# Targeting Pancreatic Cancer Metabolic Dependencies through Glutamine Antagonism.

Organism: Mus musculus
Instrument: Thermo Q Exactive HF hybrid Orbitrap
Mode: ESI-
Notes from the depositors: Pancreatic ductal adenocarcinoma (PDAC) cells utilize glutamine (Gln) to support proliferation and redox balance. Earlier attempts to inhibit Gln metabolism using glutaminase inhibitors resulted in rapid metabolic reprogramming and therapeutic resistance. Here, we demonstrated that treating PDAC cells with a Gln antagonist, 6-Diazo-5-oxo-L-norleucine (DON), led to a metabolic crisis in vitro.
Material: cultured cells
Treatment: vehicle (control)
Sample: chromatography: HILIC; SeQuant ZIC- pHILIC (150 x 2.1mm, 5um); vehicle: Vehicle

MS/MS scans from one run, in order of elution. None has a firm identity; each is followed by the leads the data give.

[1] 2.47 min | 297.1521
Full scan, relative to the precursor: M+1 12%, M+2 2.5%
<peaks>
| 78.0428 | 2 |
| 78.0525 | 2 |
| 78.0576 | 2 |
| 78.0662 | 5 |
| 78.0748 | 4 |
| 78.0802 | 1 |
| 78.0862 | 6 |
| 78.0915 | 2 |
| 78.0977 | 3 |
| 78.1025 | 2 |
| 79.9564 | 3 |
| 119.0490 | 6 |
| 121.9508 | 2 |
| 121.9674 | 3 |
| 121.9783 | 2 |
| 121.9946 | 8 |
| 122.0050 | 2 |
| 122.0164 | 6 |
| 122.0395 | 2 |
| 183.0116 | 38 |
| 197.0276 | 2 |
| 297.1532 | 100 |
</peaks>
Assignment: C16H25O3S-; most likely C16H26O3S as [M-H]-. No structure assigned.

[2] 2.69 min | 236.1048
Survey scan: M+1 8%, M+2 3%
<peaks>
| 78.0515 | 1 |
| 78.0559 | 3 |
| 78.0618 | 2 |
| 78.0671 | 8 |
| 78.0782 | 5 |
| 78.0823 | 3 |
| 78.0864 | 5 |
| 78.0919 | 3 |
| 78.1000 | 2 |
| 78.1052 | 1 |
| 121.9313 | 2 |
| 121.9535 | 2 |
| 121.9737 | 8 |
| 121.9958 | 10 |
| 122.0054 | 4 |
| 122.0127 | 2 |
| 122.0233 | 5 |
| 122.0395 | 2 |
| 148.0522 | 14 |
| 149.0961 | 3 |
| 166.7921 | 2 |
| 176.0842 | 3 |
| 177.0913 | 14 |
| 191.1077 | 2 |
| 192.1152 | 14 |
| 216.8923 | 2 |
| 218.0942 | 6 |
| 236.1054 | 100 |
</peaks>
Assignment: Precursor loses C2H4O2 to 176.0842. Fragments with one fitting formula: 78.0559 C2H8NO2-. No formula scored well. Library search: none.

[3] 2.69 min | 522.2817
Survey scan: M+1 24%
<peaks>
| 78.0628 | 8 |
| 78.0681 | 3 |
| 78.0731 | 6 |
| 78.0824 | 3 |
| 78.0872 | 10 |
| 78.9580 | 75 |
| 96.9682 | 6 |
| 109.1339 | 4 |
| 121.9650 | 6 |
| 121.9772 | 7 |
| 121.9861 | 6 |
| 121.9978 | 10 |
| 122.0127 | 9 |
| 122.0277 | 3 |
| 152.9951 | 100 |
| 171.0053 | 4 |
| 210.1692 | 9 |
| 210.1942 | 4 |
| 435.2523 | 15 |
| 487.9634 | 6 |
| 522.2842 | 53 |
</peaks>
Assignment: Ion formula C24H45NO9P-; adduct and structure open. This scan alone may not settle the call.

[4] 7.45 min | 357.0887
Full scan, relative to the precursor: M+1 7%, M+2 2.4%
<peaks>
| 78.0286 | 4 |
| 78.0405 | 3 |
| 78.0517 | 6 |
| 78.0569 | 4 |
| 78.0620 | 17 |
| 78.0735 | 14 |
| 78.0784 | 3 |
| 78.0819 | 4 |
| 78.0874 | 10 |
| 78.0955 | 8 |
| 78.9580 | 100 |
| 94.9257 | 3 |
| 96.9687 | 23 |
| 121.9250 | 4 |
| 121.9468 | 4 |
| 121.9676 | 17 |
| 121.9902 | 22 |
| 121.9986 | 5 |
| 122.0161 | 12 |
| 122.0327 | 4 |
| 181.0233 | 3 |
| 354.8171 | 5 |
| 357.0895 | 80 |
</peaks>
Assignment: Best ion formula, uncertain: C11H22N2O7PS-.

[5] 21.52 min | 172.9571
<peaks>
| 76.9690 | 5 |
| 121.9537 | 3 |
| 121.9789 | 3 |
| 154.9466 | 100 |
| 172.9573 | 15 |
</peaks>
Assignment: Reads as inorganic or metal-containing ion. This scan alone may not settle the call.

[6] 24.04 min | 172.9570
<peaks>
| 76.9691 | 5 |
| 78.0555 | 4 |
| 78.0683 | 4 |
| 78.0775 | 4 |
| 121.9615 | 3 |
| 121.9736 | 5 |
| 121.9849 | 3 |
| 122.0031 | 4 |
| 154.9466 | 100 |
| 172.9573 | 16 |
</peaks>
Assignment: Reads as inorganic or metal-containing ion.

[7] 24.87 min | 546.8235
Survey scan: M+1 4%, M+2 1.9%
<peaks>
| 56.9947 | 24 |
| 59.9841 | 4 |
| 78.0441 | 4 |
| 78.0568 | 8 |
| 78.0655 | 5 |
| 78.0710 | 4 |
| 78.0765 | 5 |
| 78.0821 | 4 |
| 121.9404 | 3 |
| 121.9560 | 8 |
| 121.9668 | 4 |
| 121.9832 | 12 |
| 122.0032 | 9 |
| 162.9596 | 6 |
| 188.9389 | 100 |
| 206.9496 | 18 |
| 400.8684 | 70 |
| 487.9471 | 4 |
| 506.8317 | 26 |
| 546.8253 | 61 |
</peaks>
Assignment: Reads as inorganic or metal-containing ion. This scan alone may not settle the call.

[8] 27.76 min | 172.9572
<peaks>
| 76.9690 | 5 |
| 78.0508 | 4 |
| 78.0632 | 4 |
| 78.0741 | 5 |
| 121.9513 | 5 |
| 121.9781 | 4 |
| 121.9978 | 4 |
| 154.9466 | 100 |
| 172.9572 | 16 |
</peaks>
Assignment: Reads as inorganic or metal-containing ion.
